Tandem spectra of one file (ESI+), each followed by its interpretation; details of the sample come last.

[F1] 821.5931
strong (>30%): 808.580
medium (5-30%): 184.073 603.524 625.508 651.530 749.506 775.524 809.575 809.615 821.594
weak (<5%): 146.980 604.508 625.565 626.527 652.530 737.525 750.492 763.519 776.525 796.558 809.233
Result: Best ion formula, uncertain: C45H87KN2O6P+. This ion alone may not settle the call. Retention time: 684 s.

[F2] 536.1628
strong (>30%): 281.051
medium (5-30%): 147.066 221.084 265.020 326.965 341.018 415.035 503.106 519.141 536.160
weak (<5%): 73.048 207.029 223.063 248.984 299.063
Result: Reads as siloxane background ion. Confidence 0.95. Retention time: 687 s.

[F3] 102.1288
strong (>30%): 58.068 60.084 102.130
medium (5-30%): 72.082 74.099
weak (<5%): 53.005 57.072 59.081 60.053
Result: Neutral losses: C2H4 to 74.099. Small ions: 72.082 C4H10N+. Retention time: 688 s.

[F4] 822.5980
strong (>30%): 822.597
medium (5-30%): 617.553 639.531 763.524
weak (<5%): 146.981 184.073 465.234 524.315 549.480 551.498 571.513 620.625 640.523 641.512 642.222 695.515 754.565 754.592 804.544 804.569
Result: Best ion formula, uncertain: C47H85NO8P+. This spectrum alone may not be enough to confirm it. Confidence 0.51. Retention time: 689 s.
Peak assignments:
  822.597 C47H85NO8P+ precursor
  763.524 C44H76O8P+ loss of C3H9N
  695.515 C44H72O4P+ loss of C3H13NO4
  617.553 C40H73O4+
  571.513 C38H67O3+
  184.073 C5H15NO4P+

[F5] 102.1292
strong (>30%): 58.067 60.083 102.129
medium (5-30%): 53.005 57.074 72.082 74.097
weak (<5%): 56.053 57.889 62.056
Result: Neutral losses: C2H4 to 74.097, C3H6 to 60.083. Small ions: 74.097 C4H12N+, 72.082 C4H10N+. Retention time: 691 s.

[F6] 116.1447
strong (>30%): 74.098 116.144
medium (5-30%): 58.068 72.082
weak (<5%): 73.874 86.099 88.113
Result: Neutral losses: C3H6 to 74.098. Small ions: 72.082 C4H10N+. Retention time: 691 s.

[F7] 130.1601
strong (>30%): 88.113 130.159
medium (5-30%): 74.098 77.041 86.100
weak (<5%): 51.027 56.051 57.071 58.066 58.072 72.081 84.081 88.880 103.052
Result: Neutral losses: C3H6 to 88.113. Small ions: 88.113 C5H14N+, 74.098 C4H12N+. Retention time: 691 s.

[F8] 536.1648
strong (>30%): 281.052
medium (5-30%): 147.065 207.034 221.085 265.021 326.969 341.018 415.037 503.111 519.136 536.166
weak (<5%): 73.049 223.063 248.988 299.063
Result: Reads as siloxane background ion. Confidence 0.95. Retention time: 692 s.

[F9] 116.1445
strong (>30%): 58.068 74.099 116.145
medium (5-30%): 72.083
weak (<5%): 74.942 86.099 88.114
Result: Best ion formula, uncertain: C7H18N+. Some main peaks are unassigned, so the spectrum may be mixed. Retention time: 693 s.

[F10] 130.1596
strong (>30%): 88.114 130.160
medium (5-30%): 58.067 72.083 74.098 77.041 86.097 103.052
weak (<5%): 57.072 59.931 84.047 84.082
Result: Best ion formula, uncertain: C8H20N+. Class: Organonitrogen compounds. Confidence 0.79. Retention time: 694 s.
Peak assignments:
  130.160 C8H20N+ precursor
  88.114 C5H14N+ loss of C3H6
  86.097 C5H12N+ loss of C3H8

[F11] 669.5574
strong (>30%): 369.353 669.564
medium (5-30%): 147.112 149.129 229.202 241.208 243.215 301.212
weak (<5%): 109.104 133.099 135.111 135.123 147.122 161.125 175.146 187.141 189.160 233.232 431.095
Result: A weak lead: CE 18:3, C45H74O2, [M+Na]+. Confidence 0.57. Retention time: 697 s.

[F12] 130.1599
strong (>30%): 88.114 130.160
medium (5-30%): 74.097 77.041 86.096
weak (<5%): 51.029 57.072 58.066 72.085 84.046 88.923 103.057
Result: Best ion formula, uncertain: C8H20N+. Class: Organonitrogen compounds. Confidence 0.79. Retention time: 698 s.
Peak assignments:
  130.160 C8H20N+ precursor
  88.114 C5H14N+ loss of C3H6
  86.096 C5H12N+ loss of C3H8
  74.097 C4H12N+ loss of C4H8

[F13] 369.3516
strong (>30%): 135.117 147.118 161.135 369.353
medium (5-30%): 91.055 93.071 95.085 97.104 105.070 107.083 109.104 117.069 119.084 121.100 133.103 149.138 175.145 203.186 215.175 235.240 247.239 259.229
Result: The ion is C27H45+. Retention time: 699 s.

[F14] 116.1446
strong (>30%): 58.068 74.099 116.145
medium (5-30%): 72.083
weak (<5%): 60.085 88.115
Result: Best ion formula, uncertain: C7H18N+. Some main peaks are unassigned, so the spectrum may be mixed. Retention time: 702 s.

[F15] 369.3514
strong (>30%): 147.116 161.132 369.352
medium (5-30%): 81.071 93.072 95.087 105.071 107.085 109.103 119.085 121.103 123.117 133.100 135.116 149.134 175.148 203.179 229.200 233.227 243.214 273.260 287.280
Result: The ion is C27H45+. Class: Steroids and steroid derivatives. Confidence 1.00. Retention time: 707 s.
Peak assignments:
  369.352 C27H45+ precursor
  273.260 C20H33+ loss of C7H12
  233.227 C17H29+ loss of C10H16
  203.179 C15H23+ loss of C12H22
  175.148 C13H19+ loss of C14H26
  149.134 C11H17+
  147.116 C11H15+
  123.117 C9H15+
  119.085 C9H11+
  109.103 C8H13+
  107.085 C8H11+
  105.071 C8H9+
  95.087 C7H11+
  81.071 C6H9+

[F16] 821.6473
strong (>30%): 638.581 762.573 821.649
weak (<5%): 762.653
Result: The ion is C46H91N2NaO6P+. Retention time: 743 s.

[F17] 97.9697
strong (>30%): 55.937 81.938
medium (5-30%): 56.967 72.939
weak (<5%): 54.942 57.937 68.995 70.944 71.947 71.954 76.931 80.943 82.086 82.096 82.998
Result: Reads as inorganic or metal-containing ion. Confidence 0.80. Retention time: 848 s.

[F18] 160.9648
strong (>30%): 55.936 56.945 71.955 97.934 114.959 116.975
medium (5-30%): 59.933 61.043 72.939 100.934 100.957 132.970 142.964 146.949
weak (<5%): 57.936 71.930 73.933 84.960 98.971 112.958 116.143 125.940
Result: Reads as inorganic or metal-containing ion. Confidence 0.80. Retention time: 848 s.

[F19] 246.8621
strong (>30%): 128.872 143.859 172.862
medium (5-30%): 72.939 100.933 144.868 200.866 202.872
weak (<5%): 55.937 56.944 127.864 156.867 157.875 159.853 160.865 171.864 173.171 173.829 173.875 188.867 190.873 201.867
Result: Reads as inorganic or metal-containing ion. Confidence 0.80. Retention time: 848 s.

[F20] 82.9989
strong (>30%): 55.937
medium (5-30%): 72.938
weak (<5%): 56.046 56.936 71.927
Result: Reads as inorganic or metal-containing ion. Confidence 0.80. Retention time: 849 s.

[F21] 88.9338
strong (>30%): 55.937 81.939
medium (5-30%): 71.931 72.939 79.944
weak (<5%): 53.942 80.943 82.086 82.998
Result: Reads as inorganic or metal-containing ion. Confidence 0.80. Retention time: 849 s.

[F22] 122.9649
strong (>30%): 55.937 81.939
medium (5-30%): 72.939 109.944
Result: Reads as inorganic or metal-containing ion. Confidence 0.80. Retention time: 849 s.

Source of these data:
Organism: Homo sapiens
Mass spectrometer: Q-Tof Premier
Study design: Serum metabolomics of human samples analysed by LC-MS on a Q-Tof Premier.
Material: serum
Method: Q-Tof Premier
Dataset: serum metabolomics
